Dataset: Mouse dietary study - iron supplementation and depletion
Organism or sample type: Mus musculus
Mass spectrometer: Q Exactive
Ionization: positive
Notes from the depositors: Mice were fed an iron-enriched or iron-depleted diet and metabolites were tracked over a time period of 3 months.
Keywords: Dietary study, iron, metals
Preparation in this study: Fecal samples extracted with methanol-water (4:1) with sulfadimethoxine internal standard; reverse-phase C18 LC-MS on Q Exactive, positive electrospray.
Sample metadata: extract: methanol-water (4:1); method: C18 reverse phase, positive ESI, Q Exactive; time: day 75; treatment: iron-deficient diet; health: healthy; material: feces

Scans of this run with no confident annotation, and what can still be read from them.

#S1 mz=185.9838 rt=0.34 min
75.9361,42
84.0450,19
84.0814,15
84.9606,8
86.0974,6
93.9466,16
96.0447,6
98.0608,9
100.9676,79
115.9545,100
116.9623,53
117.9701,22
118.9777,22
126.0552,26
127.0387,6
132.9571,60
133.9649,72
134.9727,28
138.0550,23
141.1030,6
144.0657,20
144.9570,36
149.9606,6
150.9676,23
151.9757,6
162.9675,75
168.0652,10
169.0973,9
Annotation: Reads as inorganic or metal-containing ion.

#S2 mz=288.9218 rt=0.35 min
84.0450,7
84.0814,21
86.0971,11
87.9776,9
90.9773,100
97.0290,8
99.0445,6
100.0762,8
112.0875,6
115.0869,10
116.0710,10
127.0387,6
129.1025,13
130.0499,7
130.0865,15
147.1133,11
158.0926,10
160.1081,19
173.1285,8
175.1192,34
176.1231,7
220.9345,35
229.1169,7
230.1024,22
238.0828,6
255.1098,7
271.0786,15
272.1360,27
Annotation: Reads as inorganic or metal-containing ion. This scan alone may not settle the call.

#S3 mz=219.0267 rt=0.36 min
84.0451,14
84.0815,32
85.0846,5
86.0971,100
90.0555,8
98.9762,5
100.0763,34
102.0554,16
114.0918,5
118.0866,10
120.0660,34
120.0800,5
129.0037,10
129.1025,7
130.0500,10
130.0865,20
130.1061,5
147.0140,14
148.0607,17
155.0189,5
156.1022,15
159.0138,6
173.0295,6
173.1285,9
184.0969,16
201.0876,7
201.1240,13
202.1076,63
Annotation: Fragments with one fitting formula: 130.0500 C5H8NO3+, 102.0554 C4H8NO2+, 90.0555 C3H8NO2+, 84.0451 C4H6NO+. No confident formula. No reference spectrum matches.
